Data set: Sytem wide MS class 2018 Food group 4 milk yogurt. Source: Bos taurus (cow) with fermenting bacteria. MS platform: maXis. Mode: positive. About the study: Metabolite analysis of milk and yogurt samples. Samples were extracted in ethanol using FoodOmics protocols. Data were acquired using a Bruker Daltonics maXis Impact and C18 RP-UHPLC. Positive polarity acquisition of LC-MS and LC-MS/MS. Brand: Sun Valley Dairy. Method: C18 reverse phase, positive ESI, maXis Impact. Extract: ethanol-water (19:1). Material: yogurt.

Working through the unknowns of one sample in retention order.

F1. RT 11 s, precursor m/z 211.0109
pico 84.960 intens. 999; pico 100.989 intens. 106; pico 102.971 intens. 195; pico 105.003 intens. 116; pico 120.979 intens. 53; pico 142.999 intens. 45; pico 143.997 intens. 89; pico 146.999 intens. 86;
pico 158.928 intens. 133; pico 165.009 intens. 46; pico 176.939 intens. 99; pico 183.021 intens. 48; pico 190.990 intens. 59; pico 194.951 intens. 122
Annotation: Reads as inorganic or metal-containing ion. Estimated probability 0.80.

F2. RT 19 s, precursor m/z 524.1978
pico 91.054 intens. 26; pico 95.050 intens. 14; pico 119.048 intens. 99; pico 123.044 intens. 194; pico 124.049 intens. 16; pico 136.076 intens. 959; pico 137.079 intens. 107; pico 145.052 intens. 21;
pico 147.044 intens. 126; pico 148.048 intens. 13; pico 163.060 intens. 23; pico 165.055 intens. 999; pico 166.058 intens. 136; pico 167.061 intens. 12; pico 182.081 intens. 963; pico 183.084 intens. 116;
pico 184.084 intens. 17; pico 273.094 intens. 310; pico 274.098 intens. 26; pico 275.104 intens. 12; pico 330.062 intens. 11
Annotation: Low-mass fragments fit 136.076 C8H10NO+, 123.044 C7H7O2+. Formula: undetermined. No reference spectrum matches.

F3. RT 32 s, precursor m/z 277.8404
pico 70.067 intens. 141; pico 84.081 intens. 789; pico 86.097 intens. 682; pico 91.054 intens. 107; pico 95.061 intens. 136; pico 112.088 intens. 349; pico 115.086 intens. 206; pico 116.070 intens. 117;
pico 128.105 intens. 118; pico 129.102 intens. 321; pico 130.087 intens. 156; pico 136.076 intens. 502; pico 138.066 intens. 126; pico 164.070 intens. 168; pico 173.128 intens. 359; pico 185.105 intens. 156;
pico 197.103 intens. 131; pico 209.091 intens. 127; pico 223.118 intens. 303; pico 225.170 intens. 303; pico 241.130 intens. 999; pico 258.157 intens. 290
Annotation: Formula: undetermined. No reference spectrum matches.

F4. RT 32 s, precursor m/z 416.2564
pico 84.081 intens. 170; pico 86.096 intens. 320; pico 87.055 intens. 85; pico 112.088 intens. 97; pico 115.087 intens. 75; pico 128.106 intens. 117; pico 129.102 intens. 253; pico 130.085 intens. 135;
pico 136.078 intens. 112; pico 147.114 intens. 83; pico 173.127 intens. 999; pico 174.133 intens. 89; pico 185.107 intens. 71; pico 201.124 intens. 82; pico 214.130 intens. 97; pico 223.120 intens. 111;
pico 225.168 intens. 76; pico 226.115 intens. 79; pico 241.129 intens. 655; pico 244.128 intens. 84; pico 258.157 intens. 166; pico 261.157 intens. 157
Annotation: Low-mass fragments fit 87.055 C3H7N2O+, 86.096 C5H12N+, 84.081 C5H10N+. Formula: undetermined. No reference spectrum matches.

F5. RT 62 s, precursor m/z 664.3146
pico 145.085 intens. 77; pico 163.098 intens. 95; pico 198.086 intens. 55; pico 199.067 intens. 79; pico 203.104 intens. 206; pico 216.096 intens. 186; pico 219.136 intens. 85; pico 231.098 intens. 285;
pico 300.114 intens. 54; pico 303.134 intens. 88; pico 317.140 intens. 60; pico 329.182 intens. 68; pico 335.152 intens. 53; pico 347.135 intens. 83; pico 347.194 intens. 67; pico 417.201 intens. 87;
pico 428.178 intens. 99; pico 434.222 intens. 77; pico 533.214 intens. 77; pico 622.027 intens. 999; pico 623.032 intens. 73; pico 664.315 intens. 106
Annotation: Tentative composition C26H46N7O13+. This scan alone may not settle the call. Some main peaks are unassigned, so the spectrum may be mixed.

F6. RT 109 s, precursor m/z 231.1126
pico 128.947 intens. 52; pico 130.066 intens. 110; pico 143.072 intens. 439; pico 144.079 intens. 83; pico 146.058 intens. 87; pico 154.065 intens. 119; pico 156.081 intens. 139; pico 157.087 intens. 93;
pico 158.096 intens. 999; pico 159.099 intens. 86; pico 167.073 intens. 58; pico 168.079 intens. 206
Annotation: Tentative composition C13H15N2O2+. This spectrum alone may not be enough to confirm it. Estimated probability 0.63.
Possible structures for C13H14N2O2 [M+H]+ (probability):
- Tetrahydroharman-3-carboxylic acid, CC1NC(C(=O)O)Cc2c1[nH]c1ccccc21 0.47
- something else 0.53
Peak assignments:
- 130.066 C9H8N+
- 154.065 C11H8N+
- 156.081 C11H10N+
- 158.096 C11H12N+

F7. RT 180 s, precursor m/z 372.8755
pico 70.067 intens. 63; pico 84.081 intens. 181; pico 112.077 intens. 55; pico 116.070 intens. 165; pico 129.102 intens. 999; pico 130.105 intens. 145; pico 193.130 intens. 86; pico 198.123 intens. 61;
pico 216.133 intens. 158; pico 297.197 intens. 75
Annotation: Low-mass fragments fit 129.102 C6H13N2O+, 84.081 C5H10N+. Formula: undetermined. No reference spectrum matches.

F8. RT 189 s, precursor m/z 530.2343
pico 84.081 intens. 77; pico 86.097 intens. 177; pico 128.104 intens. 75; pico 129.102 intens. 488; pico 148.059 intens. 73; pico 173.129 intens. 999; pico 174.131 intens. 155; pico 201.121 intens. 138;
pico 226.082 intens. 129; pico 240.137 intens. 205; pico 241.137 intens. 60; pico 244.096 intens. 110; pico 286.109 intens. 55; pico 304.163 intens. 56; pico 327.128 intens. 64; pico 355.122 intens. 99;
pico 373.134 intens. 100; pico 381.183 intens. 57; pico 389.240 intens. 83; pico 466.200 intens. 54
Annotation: Low-mass fragments fit 173.129 C8H17N2O2+, 129.102 C6H13N2O+, 84.081 C5H10N+. Formula: undetermined. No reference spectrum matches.

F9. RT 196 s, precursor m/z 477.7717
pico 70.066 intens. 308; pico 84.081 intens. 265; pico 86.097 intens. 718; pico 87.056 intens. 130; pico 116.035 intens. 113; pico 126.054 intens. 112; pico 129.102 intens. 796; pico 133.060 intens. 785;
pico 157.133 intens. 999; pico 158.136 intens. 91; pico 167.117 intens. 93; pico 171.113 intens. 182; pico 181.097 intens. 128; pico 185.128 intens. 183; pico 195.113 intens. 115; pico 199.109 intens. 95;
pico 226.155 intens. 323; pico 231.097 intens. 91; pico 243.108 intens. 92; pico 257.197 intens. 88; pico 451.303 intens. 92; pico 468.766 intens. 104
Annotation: Low-mass fragments fit 171.113 C8H15N2O2+, 157.133 C8H17N2O+, 129.102 C6H13N2O+, 116.035 C4H6NO3+, 86.097 C5H12N+, 84.081 C5H10N+. Formula: undetermined. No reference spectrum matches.

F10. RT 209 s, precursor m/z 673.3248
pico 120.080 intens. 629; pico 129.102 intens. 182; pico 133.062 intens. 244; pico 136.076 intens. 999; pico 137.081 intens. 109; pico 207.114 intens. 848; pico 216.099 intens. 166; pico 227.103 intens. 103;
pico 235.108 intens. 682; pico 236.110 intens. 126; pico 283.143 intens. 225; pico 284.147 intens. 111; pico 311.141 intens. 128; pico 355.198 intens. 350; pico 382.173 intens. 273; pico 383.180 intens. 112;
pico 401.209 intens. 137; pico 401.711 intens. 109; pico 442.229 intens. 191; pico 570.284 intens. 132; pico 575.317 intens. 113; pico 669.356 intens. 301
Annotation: Low-mass fragments fit 136.076 C8H10NO+. Formula: undetermined. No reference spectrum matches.

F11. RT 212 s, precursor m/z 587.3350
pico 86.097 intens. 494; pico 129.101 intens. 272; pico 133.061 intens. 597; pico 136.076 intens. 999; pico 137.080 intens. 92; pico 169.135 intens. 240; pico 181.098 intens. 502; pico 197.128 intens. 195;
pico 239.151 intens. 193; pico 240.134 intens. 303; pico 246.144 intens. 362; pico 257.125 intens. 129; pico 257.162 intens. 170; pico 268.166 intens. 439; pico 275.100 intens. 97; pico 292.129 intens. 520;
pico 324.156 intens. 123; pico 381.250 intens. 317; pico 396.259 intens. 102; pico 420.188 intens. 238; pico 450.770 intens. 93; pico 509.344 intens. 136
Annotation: Low-mass fragments fit 136.076 C8H10NO+, 86.097 C5H12N+. Formula: undetermined. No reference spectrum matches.

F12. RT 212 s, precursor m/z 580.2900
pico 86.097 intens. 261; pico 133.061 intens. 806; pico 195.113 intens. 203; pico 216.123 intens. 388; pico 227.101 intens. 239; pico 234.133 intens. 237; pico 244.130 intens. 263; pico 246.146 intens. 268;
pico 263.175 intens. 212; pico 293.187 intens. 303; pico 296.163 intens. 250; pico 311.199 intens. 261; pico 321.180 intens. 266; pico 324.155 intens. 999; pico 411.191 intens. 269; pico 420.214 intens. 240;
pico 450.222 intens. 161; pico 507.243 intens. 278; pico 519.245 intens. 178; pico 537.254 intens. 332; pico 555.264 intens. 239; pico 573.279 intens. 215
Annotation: Low-mass fragments fit 86.097 C5H12N+. Formula: undetermined. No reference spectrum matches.

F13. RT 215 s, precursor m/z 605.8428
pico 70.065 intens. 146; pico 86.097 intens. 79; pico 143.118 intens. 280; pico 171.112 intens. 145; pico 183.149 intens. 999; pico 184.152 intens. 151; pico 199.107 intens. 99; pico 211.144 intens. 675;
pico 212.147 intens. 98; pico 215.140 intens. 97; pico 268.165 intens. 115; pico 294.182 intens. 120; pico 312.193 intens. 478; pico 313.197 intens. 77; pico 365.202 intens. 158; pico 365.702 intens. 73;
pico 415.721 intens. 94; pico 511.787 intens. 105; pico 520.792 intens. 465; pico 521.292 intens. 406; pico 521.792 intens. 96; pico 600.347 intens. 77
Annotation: Low-mass fragments fit 143.118 C7H15N2O+, 70.065 C4H8N+. Formula: undetermined. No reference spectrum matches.

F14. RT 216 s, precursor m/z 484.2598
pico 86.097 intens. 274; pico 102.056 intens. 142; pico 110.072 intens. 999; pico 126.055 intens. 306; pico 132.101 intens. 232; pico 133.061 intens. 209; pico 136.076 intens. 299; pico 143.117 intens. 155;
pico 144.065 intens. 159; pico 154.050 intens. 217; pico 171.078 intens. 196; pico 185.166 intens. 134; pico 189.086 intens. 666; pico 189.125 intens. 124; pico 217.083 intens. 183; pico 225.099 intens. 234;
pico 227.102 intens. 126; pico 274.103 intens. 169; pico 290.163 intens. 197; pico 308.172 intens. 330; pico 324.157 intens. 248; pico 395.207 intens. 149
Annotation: Low-mass fragments fit 154.050 C7H8NO3+, 144.065 C6H10NO3+, 136.076 C8H10NO+, 126.055 C6H8NO2+, 110.072 C5H8N3+, 86.097 C5H12N+. Formula: undetermined. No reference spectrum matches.

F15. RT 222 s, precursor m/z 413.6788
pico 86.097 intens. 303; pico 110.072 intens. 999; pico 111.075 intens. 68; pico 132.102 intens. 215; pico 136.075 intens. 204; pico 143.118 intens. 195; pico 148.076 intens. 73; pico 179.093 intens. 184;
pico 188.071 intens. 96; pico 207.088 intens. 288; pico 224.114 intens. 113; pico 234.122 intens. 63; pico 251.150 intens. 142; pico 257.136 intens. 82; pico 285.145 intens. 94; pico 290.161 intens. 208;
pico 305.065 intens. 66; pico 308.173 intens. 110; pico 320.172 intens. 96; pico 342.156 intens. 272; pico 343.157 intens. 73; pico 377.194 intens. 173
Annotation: Low-mass fragments fit 132.102 C6H14NO2+, 110.072 C5H8N3+, 86.097 C5H12N+. Formula: undetermined. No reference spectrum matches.
